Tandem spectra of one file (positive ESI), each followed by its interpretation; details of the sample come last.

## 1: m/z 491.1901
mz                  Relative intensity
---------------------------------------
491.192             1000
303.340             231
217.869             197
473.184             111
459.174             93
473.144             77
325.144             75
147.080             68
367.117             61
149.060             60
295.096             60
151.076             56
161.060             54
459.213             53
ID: No confident match or formula. Observed at 457 s.

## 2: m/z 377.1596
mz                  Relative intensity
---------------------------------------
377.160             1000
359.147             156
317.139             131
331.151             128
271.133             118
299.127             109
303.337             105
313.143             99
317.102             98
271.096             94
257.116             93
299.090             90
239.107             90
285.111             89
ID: C20H25O7+; most likely C20H24O7 as [M+H]+. No structure assigned. Observed at 460 s.
Peaks: 377.160 C20H25O7+ (precursor); 317.139 C18H21O5+ (loss of C2H4O2); 317.102 C17H17O6+ (loss of C3H8O); 271.133 C17H19O3+; 239.107 C16H15O2+

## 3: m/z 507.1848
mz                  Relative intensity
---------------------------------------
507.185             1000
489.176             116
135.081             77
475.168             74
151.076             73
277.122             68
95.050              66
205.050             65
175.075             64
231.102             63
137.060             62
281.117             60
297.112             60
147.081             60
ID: Best ion formula, uncertain: C23H32NaO11+. A better scan would help confirm this. Observed at 457 s.
Peaks: 507.185 C23H32NaO11+ (precursor); 489.176 C23H30NaO10+ (loss of H2O); 297.112 C16H18NaO4+; 277.122 C17H18NaO2+; 231.102 C14H15O3+; 205.050 C11H9O4+; 175.075 C11H11O2+; 151.076 C9H11O2+; 147.081 C10H11O+; 137.060 C8H9O2+; 135.081 C9H11O+; 95.050 C6H7O+

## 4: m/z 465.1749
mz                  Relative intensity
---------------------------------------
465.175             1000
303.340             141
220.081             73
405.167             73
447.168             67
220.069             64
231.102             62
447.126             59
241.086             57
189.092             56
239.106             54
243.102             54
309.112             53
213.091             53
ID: Not annotated. Observed at 463 s.

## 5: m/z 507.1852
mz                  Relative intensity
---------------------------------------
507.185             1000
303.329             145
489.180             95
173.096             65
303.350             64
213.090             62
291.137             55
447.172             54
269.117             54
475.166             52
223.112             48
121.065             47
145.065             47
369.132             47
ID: Best ion formula, uncertain: C23H32NaO11+. A better scan would help confirm this. Observed at 463 s.
Peaks: 507.185 C23H32NaO11+ (precursor); 369.132 C19H22NaO6+; 291.137 C18H20NaO2+; 269.117 C17H17O3+; 223.112 C16H15O+; 173.096 C12H13O+; 145.065 C10H9O+; 121.065 C8H9O+

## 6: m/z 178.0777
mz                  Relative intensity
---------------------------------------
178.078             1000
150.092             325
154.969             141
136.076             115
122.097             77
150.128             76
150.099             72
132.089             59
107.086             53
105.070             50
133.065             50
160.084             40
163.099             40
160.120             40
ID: Unknown. Observed at 468 s.

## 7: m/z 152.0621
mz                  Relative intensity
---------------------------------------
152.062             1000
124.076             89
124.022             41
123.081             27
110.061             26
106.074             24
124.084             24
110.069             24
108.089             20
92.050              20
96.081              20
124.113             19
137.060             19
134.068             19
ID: Unknown. Observed at 462 s.

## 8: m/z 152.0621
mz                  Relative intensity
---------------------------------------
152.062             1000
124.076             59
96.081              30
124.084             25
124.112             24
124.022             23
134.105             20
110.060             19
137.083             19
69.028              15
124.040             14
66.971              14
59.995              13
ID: Unassigned. Observed at 467 s.

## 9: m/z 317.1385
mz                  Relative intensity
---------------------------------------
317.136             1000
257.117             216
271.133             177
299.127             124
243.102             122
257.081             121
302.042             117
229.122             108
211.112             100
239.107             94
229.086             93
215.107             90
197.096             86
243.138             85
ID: Precursor loses CH2O2 to 271.133, C2H4O2 to 257.117, C2H2O3 to 243.138. Observed at 470 s.

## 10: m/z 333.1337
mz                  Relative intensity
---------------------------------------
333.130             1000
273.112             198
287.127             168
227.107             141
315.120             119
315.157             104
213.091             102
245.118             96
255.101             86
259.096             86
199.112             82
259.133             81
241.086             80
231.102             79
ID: Unknown. Observed at 456 s.

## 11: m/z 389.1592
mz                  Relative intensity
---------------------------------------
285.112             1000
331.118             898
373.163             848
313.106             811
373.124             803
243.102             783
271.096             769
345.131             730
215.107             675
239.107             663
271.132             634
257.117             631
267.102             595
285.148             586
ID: Reads as metal adduct ion. Observed at 469 s.

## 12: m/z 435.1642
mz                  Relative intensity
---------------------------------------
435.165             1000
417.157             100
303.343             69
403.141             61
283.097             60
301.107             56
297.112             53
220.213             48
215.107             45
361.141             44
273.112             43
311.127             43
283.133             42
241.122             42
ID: Best ion formula, uncertain: C22H27O9+. A better scan would help confirm this. Observed at 458 s.
Peaks: 435.165 C22H27O9+ (precursor); 417.157 C22H25O8+ (loss of H2O); 403.141 C21H23O8+ (loss of CH4O); 297.112 C18H17O4+; 283.097 C17H15O4+; 241.122 C16H17O2+; 215.107 C14H15O2+

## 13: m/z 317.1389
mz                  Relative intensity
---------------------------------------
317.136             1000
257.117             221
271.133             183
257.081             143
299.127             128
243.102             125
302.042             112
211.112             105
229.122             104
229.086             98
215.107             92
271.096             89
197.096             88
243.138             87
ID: Not annotated. Observed at 464 s.

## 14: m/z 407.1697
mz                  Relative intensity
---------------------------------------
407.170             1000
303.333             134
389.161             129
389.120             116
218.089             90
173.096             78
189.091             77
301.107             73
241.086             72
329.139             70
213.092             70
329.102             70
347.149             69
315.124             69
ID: C21H27O8+; most likely C21H26O8 as [M+H]+. No structure assigned. Observed at 469 s.
Chance of each structure for C21H26O8 [M+H]+: Ailantinol A, COC(=O)C(C)C1CC(=O)OC2CC3C(C)=CC(=O)C(O)C3(C)C3C(=O)OCC213: 0.38; COC(=O)C1(C)CCCC2(C)C1=C(O)C(=O)c1c(O)c(CC(C)O)c(O)c(O)c12: 0.05; COC(=O)CC1C(C)C(=O)OC2CC3C(C)=CC(=O)C(O)C3(C)C3C(=O)OCC213: 0.04; none of these: 0.53
Peaks: 407.170 C21H27O8+ (precursor); 389.161 C21H25O7+ (loss of H2O); 347.149 C19H23O6+ (loss of C2H4O2); 329.139 C19H21O5+ (loss of C2H6O3); 329.102 C18H17O6+ (loss of C3H10O2); 315.124 C18H19O5+ (loss of C3H8O3); 241.086 C15H13O3+; 213.092 C14H13O2+; 189.091 C12H13O2+; 173.096 C12H13O+

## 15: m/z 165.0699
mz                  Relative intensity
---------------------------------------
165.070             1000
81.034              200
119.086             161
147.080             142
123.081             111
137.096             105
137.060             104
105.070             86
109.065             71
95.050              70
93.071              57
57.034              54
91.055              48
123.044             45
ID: Low-mass fragments fit 91.055 C7H7+, 57.034 C3H5O+. Observed at 459 s.

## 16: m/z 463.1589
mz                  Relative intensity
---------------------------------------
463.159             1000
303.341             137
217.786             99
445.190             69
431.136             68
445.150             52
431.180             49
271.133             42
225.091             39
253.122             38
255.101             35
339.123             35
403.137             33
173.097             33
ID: Precursor loses H2O to 445.150. Observed at 457 s.

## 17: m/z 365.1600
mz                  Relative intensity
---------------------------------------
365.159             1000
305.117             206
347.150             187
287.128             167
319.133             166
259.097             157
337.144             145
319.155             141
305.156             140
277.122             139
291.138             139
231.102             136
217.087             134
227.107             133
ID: C19H25O7+; most likely C19H24O7 as [M+H]+. No structure assigned. Observed at 461 s.
Peaks: 365.159 C19H25O7+ (precursor); 347.150 C19H23O6+ (loss of H2O); 319.155 C18H23O5+ (loss of CH2O2); 287.128 C17H19O4+ (loss of C2H6O3); 259.097 C15H15O4+; 231.102 C14H15O3+; 227.107 C15H15O2+; 217.087 C13H13O3+

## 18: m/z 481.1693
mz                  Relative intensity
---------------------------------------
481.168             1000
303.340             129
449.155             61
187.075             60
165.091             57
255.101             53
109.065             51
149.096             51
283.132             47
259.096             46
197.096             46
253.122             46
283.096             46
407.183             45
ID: Low-mass fragments fit 149.096 C10H13O+, 109.065 C7H9O+. Observed at 465 s.

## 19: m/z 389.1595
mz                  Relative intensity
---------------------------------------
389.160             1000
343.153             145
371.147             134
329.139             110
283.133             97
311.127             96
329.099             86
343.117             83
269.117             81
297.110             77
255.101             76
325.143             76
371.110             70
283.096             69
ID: The ion is C21H25O7+. Observed at 462 s.

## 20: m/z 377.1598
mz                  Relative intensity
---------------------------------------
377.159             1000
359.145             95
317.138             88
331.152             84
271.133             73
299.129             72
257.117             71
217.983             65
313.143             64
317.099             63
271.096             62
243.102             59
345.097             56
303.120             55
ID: The ion is C20H25O7+. A better scan would help confirm this. Observed at 467 s.
Peaks: 377.159 C20H25O7+ (precursor); 317.138 C18H21O5+ (loss of C2H4O2); 299.129 C18H19O4+ (loss of C2H6O3); 243.102 C15H15O3+

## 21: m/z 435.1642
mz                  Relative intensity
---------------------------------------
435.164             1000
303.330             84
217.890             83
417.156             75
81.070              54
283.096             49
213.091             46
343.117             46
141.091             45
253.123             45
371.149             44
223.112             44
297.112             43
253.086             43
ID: Best ion formula, uncertain: C22H27O9+. A better scan would help confirm this. Observed at 464 s.
Peaks: 435.164 C22H27O9+ (precursor); 417.156 C22H25O8+ (loss of H2O); 371.149 C21H23O6+ (loss of CH2O2 + H2O); 253.123 C17H17O2+; 253.086 C16H13O3+; 223.112 C16H15O+; 213.091 C14H13O2+; 141.091 C8H13O2+; 81.070 C6H9+

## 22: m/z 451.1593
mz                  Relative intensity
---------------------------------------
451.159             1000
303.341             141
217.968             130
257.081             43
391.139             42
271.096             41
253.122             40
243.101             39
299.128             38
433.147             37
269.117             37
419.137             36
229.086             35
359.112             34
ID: Precursor loses C2H4O2 to 391.139, C6H12O6 to 271.096. Observed at 465 s.

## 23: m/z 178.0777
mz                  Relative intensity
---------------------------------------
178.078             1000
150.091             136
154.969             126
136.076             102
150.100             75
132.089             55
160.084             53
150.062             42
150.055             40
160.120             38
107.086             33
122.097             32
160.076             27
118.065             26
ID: Not annotated. Observed at 460 s.

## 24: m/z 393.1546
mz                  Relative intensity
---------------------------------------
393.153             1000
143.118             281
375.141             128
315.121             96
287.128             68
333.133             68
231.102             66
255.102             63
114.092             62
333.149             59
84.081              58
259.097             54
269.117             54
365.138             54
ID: Precursor loses C2H4O2 to 333.133, C6H10O5 to 231.102. Low-mass fragments fit 114.092 C6H12NO+, 84.081 C5H10N+. Observed at 465 s.

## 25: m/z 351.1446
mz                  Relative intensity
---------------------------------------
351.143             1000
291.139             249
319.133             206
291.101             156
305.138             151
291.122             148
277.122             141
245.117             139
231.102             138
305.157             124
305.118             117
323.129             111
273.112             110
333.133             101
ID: Best ion formula, uncertain: C18H23O7+. Observed at 464 s.

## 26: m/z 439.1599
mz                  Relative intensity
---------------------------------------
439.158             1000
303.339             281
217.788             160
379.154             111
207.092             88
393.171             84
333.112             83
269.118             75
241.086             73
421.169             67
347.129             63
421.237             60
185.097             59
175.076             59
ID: Unassigned. Observed at 463 s.

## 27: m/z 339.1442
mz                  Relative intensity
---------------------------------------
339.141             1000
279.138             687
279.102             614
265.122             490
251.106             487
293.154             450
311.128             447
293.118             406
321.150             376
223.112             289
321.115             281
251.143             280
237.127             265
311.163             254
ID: The ion is C17H23O7+. Another ion of the same compound would help confirm this. Observed at 470 s.

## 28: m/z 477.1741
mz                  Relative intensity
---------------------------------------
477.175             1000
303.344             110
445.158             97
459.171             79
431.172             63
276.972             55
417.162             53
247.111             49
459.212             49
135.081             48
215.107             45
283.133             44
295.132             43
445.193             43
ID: Best ion formula, uncertain: C22H30NaO10+. A better scan would help confirm this. Observed at 460 s.
Peaks: 477.175 C22H30NaO10+ (precursor); 295.132 C17H20NaO3+; 247.111 C16H16NaO+; 215.107 C14H15O2+; 135.081 C9H11O+

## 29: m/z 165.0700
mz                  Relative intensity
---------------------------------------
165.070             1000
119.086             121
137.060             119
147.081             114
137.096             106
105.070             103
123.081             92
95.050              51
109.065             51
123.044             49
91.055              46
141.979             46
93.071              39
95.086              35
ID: Low-mass fragments fit 91.055 C7H7+. Observed at 464 s.

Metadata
Listed for the study as a whole: Synechococcus, environmental samples
Mass spectrometer: Orbitrap QExactive HF
Preparation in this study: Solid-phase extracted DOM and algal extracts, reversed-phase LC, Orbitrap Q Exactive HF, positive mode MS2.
Material: marine DOM
Study: DOM Interlab-LCMS 2021 - lab15
Repository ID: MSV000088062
